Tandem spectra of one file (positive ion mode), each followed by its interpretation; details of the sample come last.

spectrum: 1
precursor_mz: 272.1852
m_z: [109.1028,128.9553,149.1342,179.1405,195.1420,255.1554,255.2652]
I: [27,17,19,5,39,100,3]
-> Formula: undetermined. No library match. RT = 263 s

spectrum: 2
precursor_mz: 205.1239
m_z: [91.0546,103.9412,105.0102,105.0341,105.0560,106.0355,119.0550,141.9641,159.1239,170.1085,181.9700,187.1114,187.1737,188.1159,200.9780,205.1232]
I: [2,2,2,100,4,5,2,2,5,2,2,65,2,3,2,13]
label: [null,null,null,"C7H5O+",null,null,null,null,null,null,null,"C13H15O+ loss of H2O",null,null,null,"precursor"]
-> Tentatively (1-hydroxycyclohexyl)-phenylmethanone, O=C(c1ccccc1)C1(O)CCCCC1 (C13H16O2, [M+H]+). Class: Organooxygen compounds. Confidence 0.50. RT = 270 s.
Possible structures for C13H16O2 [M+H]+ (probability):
  (1-hydroxycyclohexyl)-phenylmethanone, O=C(c1ccccc1)C1(O)CCCCC1 (0.50)
  (2-hydroxycyclohexyl)-phenylmethanone, O=C(c1ccccc1)C1CCCCC1O (0.03)
  not listed (0.47)

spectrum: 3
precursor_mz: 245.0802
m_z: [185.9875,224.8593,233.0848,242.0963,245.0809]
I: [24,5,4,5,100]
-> Best ion formula, uncertain: C12H14NaO4+. This ion alone may not settle the call. RT = 271 s

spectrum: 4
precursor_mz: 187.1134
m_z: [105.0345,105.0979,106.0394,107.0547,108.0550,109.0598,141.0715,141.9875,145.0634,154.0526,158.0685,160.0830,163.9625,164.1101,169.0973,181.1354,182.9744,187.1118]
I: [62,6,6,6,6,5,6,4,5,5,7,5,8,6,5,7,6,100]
label: ["C7H5O+ loss of C6H10",null,null,null,null,null,"C11H9+ loss of C2H6O",null,null,null,null,null,null,null,null,null,null,"precursor"]
-> The ion is C13H15O+. This scan alone may not settle the call. Confidence 0.98. RT = 272 s

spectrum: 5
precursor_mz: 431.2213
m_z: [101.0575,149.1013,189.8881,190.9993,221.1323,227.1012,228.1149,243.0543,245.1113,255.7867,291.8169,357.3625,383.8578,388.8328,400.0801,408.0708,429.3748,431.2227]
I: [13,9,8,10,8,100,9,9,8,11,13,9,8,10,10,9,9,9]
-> The ion is C26H32NaO4+. This ion alone may not settle the call. Some main peaks are unassigned, so the spectrum may be mixed. RT = 272 s

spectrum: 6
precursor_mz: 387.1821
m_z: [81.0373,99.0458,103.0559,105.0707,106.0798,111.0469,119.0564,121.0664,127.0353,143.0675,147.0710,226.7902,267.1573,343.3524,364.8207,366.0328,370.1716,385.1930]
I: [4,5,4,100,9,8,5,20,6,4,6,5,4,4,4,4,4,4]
label: [null,"C5H7O2+","C8H7+","C8H9+",null,null,null,"C8H9O+",null,null,null,null,null,null,null,null,null,null]
-> Best ion formula, uncertain: C22H27O6+. Confidence 0.58. RT = 280 s.
Possible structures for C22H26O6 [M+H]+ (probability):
  Cc1ccc(C2OC3COC(c4ccc(C)cc4)OC3C(C(O)CO)O2)cc1 (0.43)
  not listed (0.57)

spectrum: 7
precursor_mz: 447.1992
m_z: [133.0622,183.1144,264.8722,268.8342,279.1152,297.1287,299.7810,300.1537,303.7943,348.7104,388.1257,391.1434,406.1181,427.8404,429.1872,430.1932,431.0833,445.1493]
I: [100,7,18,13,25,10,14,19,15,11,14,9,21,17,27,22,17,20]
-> Mass differences fit H2O to 429.1872, C3H9N to 388.1257. Ranked ion formulas (unconfirmed): C26H27N2O5+, score 0.10. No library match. RT = 282 s

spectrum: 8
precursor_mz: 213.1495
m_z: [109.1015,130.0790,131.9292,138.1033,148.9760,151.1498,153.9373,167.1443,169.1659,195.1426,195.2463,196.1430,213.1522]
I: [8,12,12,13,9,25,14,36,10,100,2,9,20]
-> C12H21O3+; most likely C12H20O3 as [M+H]+. No structure assigned. RT = 284 s

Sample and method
Sample origin: Homo sapiens
MS platform: maXis
Study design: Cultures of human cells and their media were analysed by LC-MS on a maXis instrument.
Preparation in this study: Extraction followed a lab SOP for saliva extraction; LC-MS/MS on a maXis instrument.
Run details: material: cell culture; method: maXis
Dataset: Human cell cultures
